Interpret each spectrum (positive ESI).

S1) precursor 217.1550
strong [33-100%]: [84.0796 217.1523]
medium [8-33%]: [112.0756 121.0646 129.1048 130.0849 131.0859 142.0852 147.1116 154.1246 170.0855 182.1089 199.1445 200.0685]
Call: Losses from the precursor: H2O to 199.1445. Fragments with one fitting formula: 112.0756 C6H10NO+. RT = 0.5 min

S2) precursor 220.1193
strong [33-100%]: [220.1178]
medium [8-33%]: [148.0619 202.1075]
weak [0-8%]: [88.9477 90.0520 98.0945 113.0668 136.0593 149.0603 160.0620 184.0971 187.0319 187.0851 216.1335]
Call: Tentatively Zeatin, CC(=CCNc1nc[nH]c2ncnc1-2)CO (C10H13N5O, [M+H]+). (p = 0.58). RT = 0.6 min.
Peak formulas, by exact mass: m/z 148.0619 C6H6N5+; m/z 160.0620 C7H6N5+; m/z 202.1075 C10H12N5+; m/z 220.1178 C10H14N5O+ (precursor)
Ranked candidates for C10H13N5O [M+H]+: Zeatin, CC(=CCNc1nc[nH]c2ncnc1-2)CO: 0.58; CC(C=Cc1nc(N)c2nc[nH]c2n1)CO (in silico): 0.03; something else: 0.39

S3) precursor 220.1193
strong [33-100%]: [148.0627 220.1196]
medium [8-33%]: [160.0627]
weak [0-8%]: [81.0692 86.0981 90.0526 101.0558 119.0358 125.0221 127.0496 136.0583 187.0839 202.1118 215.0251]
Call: C10H14N5O+; most likely C10H13N5O as [M+H]+. No structure assigned. (p = 0.77). RT = 0.6 min.
Peak formulas, by exact mass: m/z 81.0692 C6H9+; m/z 119.0358 C5H3N4+; m/z 148.0627 C8H8N2O+•; m/z 160.0627 C9H8N2O+•; m/z 220.1196 C10H14N5O+ (precursor)
Ranked candidates for C10H13N5O [M+H]+: Zeatin, CC(=CCNc1nc[nH]c2ncnc1-2)CO: 0.35; CC1(C)OC1Cn1cnc2c(N)ncnc21 (in silico): 0.03; something else: 0.62

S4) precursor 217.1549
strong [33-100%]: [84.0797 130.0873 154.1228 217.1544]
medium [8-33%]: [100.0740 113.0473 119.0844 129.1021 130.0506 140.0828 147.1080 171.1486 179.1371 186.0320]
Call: C10H21N2O3+; most likely C10H20N2O3 as [M+H]+. No structure assigned. RT = 0.6 min

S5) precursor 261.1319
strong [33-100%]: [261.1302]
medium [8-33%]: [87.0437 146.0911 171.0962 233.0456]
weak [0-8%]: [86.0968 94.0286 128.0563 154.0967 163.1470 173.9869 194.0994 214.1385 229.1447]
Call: Fragments with one fitting formula: 154.0967 C7H12N3O+, 94.0286 C5H4NO+, 87.0437 C4H7O2+, 86.0968 C5H12N+. Often a marker: 86.0968 (leucine or isoleucine immonium); isomers are possible. RT = 0.6 min

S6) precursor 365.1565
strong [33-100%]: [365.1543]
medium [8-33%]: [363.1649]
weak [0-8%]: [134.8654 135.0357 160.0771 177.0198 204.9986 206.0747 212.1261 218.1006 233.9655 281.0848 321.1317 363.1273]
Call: Not annotated. RT = 0.6 min

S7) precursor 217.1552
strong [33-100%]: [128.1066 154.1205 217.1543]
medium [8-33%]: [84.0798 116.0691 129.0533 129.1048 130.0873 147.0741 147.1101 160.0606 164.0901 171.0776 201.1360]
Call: Composition C10H21N2O3+; not identified further. This scan alone may not settle the call. RT = 0.6 min

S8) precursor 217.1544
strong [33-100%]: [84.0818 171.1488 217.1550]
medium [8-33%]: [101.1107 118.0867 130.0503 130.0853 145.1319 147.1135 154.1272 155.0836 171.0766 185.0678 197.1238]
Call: Ion formula probably C10H21N2O3+. RT = 0.6 min

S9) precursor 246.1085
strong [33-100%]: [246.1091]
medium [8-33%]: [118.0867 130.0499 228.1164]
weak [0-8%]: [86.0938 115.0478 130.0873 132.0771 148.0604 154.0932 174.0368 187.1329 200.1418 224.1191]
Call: Fragments with one fitting formula: 148.0604 C5H10NO4+, 130.0499 C5H8NO3+. RT = 0.6 min

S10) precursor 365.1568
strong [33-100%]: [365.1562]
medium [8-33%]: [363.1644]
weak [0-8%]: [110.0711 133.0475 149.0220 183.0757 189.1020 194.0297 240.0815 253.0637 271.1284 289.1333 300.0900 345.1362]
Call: Fragments with one fitting formula: 110.0711 C5H8N3+. Often a marker: 110.0711 (histidine immonium); isomers are possible. RT = 0.6 min

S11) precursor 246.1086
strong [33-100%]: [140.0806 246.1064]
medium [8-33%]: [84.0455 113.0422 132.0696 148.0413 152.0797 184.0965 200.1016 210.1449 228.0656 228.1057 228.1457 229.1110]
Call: Losses from the precursor: CH2O2 to 200.1016. RT = 0.7 min

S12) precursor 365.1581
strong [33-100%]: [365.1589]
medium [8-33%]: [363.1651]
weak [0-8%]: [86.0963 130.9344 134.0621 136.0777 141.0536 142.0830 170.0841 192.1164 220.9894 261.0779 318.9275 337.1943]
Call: Fragments with one fitting formula: 86.0963 C5H12N+. Often a marker: 86.0963 (leucine or isoleucine immonium); isomers are possible. RT = 0.7 min

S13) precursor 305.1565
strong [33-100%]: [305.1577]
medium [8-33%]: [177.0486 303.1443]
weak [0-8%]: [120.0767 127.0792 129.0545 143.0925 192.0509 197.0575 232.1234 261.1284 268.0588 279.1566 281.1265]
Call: Ion formula probably C12H26NaO7+. Another ion of the same compound would help confirm this. RT = 0.7 min

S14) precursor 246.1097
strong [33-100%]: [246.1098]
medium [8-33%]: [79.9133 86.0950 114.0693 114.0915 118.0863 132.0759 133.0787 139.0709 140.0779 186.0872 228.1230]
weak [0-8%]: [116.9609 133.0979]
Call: Losses from the precursor: C2H4O2 to 186.0872. Fragments with one fitting formula: 118.0863 C5H12NO2+, 114.0915 C6H12NO+. RT = 0.7 min

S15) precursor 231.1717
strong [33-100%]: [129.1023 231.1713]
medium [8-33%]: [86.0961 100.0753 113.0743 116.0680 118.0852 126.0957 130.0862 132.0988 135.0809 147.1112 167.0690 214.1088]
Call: Fragments with one fitting formula: 130.0862 C6H12NO2+, 129.1023 C6H13N2O+, 100.0753 C5H10NO+, 86.0961 C5H12N+. Often a marker: 86.0961 (leucine or isoleucine immonium); isomers are possible. RT = 0.7 min

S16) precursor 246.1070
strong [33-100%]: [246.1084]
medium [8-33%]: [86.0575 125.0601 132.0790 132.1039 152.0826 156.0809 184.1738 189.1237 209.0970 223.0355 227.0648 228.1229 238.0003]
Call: Fragments with one fitting formula: 156.0809 C11H10N+. RT = 0.8 min

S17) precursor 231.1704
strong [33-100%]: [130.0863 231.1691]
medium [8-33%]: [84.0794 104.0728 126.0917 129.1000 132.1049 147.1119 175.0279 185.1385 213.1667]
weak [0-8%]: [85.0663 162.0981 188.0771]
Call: C11H23N2O3+; most likely C11H22N2O3 as [M+H]+. No structure assigned. RT = 0.9 min

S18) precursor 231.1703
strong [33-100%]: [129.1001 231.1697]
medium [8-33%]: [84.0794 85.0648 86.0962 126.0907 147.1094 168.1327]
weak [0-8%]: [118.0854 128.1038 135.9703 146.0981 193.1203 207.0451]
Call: C11H23N2O3+; most likely C11H22N2O3 as [M+H]+. No structure assigned. RT = 0.9 min

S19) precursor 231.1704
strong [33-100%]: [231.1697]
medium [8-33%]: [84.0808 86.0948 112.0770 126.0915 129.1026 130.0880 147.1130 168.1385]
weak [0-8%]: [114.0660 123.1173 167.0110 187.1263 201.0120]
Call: C11H23N2O3+; most likely C11H22N2O3 as [M+H]+. No structure assigned. RT = 0.9 min

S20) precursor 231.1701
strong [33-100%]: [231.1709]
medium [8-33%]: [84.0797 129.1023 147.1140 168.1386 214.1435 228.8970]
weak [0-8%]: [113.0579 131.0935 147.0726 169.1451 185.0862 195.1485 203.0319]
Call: C11H23N2O3+; most likely C11H22N2O3 as [M+H]+. No structure assigned. RT = 0.9 min

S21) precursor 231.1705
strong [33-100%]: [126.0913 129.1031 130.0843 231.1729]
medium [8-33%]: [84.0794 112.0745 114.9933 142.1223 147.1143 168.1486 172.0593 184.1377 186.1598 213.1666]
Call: Fragments with one fitting formula: 168.1486 C9H18N3+, 142.1223 C8H16NO+, 126.0913 C7H12NO+. RT = 0.9 min

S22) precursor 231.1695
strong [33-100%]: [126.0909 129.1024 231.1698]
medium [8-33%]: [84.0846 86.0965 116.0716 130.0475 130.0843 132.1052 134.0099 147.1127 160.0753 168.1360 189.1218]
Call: Composition C11H23N2O3+; not identified further. This scan alone may not settle the call. RT = 0.9 min

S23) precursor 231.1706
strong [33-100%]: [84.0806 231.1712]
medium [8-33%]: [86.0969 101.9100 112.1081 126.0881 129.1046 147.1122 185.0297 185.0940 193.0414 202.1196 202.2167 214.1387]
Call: Composition C11H23N2O3+; not identified further. RT = 1.0 min

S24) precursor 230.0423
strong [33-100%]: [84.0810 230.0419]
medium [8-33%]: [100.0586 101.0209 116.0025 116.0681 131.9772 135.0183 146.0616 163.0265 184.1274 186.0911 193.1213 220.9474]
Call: Unassigned. RT = 1.0 min

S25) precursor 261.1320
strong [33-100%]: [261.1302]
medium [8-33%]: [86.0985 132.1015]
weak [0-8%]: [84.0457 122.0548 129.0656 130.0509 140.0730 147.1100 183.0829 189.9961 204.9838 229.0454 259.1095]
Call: Fragments with one fitting formula: 132.1015 C6H14NO2+, 129.0656 C5H9N2O2+. RT = 1.2 min

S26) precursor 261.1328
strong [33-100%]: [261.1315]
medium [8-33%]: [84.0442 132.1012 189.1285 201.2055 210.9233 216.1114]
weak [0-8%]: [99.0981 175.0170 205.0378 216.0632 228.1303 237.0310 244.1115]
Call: Losses from the precursor: CH3NO to 216.1114. Fragments with one fitting formula: 132.1012 C6H14NO2+, 84.0442 C4H6NO+. Often a marker: 84.0442 (glutamate or glutamine fragment); isomers are possible. RT = 1.2 min

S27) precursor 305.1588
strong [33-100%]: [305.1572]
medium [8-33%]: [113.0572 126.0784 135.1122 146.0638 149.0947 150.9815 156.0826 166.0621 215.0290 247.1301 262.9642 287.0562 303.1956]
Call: Fragments with one fitting formula: 135.1122 C5H15N2O2+. RT = 1.3 min

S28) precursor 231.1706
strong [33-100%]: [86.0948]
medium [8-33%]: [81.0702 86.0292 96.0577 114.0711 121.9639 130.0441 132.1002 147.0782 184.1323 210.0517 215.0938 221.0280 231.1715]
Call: C11H23N2O3+; most likely C11H22N2O3 as [M+H]+. No structure assigned. Much of the strong signal is not assigned to this ion. RT = 1.3 min

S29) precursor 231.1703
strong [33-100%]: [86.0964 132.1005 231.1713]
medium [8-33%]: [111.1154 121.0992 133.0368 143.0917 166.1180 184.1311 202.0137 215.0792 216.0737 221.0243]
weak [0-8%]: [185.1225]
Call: C11H23N2O3+; most likely C11H22N2O3 as [M+H]+. No structure assigned. RT = 1.3 min

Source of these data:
Sample origin: Homo sapiens
Instrument: maXis
Preparation in this study: Swab heads extracted with 90% ethanol, sonicated, dried and resuspended; RP-HPLC (Kinetex C18) with Bruker Impact HD qTOF, positive ESI, data-dependent MS/MS, 13 min gradient.
Extract: 90% ethanol
Method: RP C18 LC-MS/MS positive, maXis qTOF
Material: feces (swab extract)
Study: AMG 500 antibiotics 09222016
